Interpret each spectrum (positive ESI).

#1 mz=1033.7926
1033.7952; 100 C67H105N2O6+ (precursor)
948.7101; 30 C62H94NO6+ (loss of C5H11N)
973.7167; 3 C64H95NO6+•
59.0637; 3
938.5669; 2
947.7055; 1
686.2829; 1
647.4919; 1
973.6771; 1
647.5198; 1
644.4615; 1
Call: Ion formula probably C67H105N2O6+. This ion alone may not settle the call. Elutes at 9.7 min.

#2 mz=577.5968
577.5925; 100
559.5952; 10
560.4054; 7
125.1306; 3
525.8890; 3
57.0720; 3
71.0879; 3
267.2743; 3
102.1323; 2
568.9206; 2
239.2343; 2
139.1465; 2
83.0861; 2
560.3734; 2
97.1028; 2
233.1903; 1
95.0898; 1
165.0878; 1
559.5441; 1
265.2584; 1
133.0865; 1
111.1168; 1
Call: Low-mass fragments fit 111.1168 C8H15+, 83.0861 C6H11+. No confident formula. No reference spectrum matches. Elutes at 9.2 min.

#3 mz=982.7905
982.7840; 100 C64H104NO6+ (precursor)
637.5188; 16 C42H69O4+
900.7166; 11 C58H94NO6+ (loss of C6H10)
965.7352; 5
649.5152; 4
663.5354; 3 C44H71O4+
102.1284; 3
976.7395; 2
965.7793; 2
635.5056; 2 C42H67O4+
649.5415; 1 C40H73O6+
979.6500; 1
683.4924; 1
639.5298; 1
695.4913; 1
635.5275; 1 C39H71O6+
185.1339; 1 C14H17+
697.5056; 1
103.1310; 1
311.2390; 1
353.3056; 1
355.0667; 1
Call: Ion formula probably C64H104NO6+. Elutes at 10.0 min.

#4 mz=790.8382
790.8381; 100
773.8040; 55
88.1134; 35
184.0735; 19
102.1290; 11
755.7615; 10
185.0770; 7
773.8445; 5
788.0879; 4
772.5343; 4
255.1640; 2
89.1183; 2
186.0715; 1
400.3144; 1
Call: Low-mass fragments fit 102.1290 C6H16N+, 88.1134 C5H14N+. No confident formula. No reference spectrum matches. Elutes at 10.0 min.

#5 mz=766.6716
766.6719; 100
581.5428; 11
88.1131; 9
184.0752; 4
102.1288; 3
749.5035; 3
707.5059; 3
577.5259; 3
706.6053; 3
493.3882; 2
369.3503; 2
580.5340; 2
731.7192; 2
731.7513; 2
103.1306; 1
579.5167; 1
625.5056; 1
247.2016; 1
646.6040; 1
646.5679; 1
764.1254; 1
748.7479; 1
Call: Low-mass fragments fit 102.1288 C6H16N+, 88.1131 C5H14N+. No confident formula. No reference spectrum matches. Elutes at 9.3 min.

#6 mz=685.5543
685.5526; 100 C45H74NaO3+ (precursor)
317.2086; 10 C18H30NaO3+
468.4148; 2
429.3675; 1
370.3586; 1
467.4258; 1
369.3651; 1
Call: Ion formula probably C45H74NaO3+. Elutes at 9.5 min.
Structure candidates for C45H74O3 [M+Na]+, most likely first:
  CCCc1oc(CCCCCCCCC(=O)OC2CCC3(C)C(=CCC4C3CCC3(C)C(C(C)CCCC(C)C)CCC43)C2)c(C)c1C, p=0.16
  CCCCCc1oc(CCCCCCC(=O)OC2CCC3(C)C(=CCC4C3CCC3(C)C(C(C)CCCC(C)C)CCC43)C2)c(C)c1C, p=0.05
  none of these, p=0.79

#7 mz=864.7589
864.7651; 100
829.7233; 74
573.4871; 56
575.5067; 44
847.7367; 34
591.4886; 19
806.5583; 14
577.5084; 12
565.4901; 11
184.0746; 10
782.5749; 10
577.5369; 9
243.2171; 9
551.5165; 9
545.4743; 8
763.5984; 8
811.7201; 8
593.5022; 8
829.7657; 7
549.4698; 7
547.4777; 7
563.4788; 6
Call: Ion formula probably C53H102NO7+. A better scan would help confirm this. Elutes at 9.2 min.

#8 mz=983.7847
983.7781; 100 C63H103N2O6+ (precursor)
898.6987; 14 C58H92NO6+ (loss of C5H11N)
923.7085; 4 C60H93NO6+•
925.7173; 3 C60H95NO6+•
59.0638; 3
638.5191; 2
636.5006; 1 C41H66NO4+
650.5190; 1 C42H68NO4+
966.7768; 1
637.5141; 1
901.7311; 1 C59H97O6+ (loss of C4H6N2)
649.5098; 1 C45H65N2O+
939.6865; 1
980.6602; 1
342.0190; 1
635.4915; 1
923.6562; 1
637.4885; 1
923.6060; 1
Call: Ion formula probably C63H103N2O6+. This ion alone may not settle the call. Elutes at 9.8 min.

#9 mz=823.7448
823.7498; 100 C50H99N2O6+ (precursor)
550.4865; 20 C34H64NO4+
549.4783; 13 C34H63NO4+•
578.5173; 12 C36H68NO4+
525.4761; 10
524.4731; 9
551.4938; 9
552.4998; 8 C34H66NO4+
577.5152; 8 C32H69N2O6+
548.4748; 6
526.4863; 4 C32H64NO4+
523.4751; 4 C33H63O4+
576.5126; 3
579.5307; 2
523.4567; 2
547.4720; 2 C30H63N2O6+
522.4673; 2
521.4407; 2
806.7042; 1
764.5942; 1
580.5295; 1 C36H70NO4+
576.4881; 1
Call: Ion formula probably C50H99N2O6+. Elutes at 10.1 min.

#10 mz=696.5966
369.3517; 100 C27H45+
696.5919; 63 C45H78NO4+ (precursor)
581.5423; 44
293.2094; 8
311.2192; 6
679.5612; 6
579.5369; 6 C37H71O4+ (loss of C8H7N)
661.6076; 5
243.2095; 4
147.1172; 4
339.2884; 4
161.1337; 3
233.2301; 3
661.6385; 3
189.1595; 3
397.3719; 2
511.2348; 2
Call: Ion formula probably C45H78NO4+. Elutes at 9.3 min.

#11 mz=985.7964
985.7955; 100 C63H105N2O6+ (precursor)
900.7125; 35 C58H94NO6+ (loss of C5H11N)
927.7338; 5 C60H97NO6+•
925.7239; 4 C60H95NO6+•
59.0631; 2
640.5278; 2 C41H70NO4+
639.5264; 2 C44H67N2O+
638.5272; 2
657.5385; 2 C44H69N2O2+
925.6970; 2
686.5126; 2 C45H68NO4+
651.5273; 1
650.5447; 1
903.7378; 1
652.5552; 1
686.4945; 1
968.7410; 1
638.5004; 1
Call: Ion formula probably C63H105N2O6+. This ion alone may not settle the call. Elutes at 10.0 min.

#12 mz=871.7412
615.4989; 100 C39H67O5+
589.4827; 76 C37H65O5+
577.5178; 58 C37H69O4+
277.2147; 31
184.0732; 15 C9H12O4+•
853.7404; 7
784.5906; 6
811.8156; 6
853.8593; 5
502.3397; 3
231.2162; 3
813.6378; 3
Call: Ion formula probably C55H99O7+. Elutes at 9.4 min.

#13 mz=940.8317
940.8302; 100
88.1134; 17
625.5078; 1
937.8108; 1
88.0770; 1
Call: Ion formula probably C60H110NO6+. Elutes at 10.0 min.

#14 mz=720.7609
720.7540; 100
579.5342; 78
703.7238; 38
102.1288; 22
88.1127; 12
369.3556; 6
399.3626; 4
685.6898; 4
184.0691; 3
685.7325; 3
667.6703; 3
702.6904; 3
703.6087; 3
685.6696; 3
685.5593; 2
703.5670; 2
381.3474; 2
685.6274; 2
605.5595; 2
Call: Low-mass fragments fit 102.1288 C6H16N+, 88.1127 C5H14N+. No confident formula. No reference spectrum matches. Elutes at 9.3 min.

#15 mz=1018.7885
1018.7864; 100 C67H104NO6+ (precursor)
673.5198; 17 C45H69O4+
697.5133; 10 C46H67NO4+•
1001.7598; 5 C67H101O6+ (loss of NH3)
671.5061; 4 C45H67O4+
699.5307; 2
387.2927; 2 C25H39O3+
311.2374; 1 C22H31O+
695.5068; 1 C47H67O4+
385.2745; 1
203.1809; 1
269.2261; 1
Call: Ion formula probably C67H104NO6+. Elutes at 9.8 min.

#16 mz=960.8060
960.8013; 100 C62H106NO6+ (precursor)
878.7285; 16 C56H96NO6+ (loss of C6H10)
615.5340; 16 C40H71O4+
943.7797; 7 C62H103O6+ (loss of NH3)
637.5091; 2 C41H67NO4+•
647.5005; 2
627.5342; 2 C41H71O4+
663.5306; 2
639.5314; 2
877.7173; 2
649.5193; 1 C43H69O4+
661.5113; 1
687.5409; 1 C46H71O4+
641.5546; 1 C42H73O4+
902.7153; 1
925.7877; 1
339.2867; 1
651.5233; 1
311.2395; 1 C22H31O+
613.5142; 1
601.5078; 1
925.7598; 1
Call: Ion formula probably C62H106NO6+. Elutes at 10.2 min.

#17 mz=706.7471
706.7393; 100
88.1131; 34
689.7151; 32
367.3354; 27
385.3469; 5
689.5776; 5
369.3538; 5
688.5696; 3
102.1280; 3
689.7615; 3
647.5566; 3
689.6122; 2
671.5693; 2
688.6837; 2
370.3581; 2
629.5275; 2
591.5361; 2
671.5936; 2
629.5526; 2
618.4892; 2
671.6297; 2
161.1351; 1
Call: Low-mass fragments fit 102.1280 C6H16N+, 88.1131 C5H14N+. No confident formula. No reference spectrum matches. Elutes at 9.3 min.

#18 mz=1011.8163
926.7268; 100 C60H96NO6+ (loss of C5H11N)
1011.8107; 80 C65H107N2O6+ (precursor)
951.7447; 5 C63H99O6+ (loss of C2H8N2)
953.7662; 3
Call: Ion formula probably C65H107N2O6+. This ion alone may not settle the call. Elutes at 10.1 min.

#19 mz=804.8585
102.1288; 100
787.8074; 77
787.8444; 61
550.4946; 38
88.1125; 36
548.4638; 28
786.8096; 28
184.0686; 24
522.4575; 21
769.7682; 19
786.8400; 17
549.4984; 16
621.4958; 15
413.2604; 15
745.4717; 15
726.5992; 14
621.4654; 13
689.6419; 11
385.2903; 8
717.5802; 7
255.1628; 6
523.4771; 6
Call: Low-mass fragments fit 102.1288 C6H16N+, 88.1125 C5H14N+. No confident formula. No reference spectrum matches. Elutes at 10.1 min.

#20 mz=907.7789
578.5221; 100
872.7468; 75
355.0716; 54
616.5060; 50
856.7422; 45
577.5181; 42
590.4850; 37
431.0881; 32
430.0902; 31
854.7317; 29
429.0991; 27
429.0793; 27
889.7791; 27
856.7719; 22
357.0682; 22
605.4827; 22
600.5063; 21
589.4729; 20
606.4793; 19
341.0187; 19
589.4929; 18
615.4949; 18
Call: Ion formula probably C59H103O6+. Elutes at 9.2 min.

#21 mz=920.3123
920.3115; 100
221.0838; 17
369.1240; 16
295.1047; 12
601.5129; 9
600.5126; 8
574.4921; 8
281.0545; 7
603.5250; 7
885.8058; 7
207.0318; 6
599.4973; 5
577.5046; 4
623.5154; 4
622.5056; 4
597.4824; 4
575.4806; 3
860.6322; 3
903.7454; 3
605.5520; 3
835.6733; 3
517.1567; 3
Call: Likely siloxane background ion. A better scan would help confirm this. Elutes at 9.7 min.

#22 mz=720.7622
720.7603; 100 C48H98NO2+ (precursor)
703.7343; 65 C48H95O2+ (loss of NH3)
579.5418; 59
685.7199; 15 C48H93O+ (loss of H2O + NH3)
633.6509; 7
227.2066; 6
85.1059; 6
311.2919; 5
353.3435; 5 C23H45O2+
71.0879; 4
99.1184; 3
181.1611; 3
423.4167; 3
269.2590; 3
409.4053; 3 C27H53O2+
239.2738; 3 C17H35+
647.6613; 3
339.3409; 3
205.1981; 3
139.1525; 3
127.1460; 2
225.2536; 2
Call: Ion formula probably C48H98NO2+. Elutes at 10.0 min.

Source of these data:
Organism or sample type: Mus musculus
Genotype: db/m
Material: plasma
Enos background: +/+
Health: control
Data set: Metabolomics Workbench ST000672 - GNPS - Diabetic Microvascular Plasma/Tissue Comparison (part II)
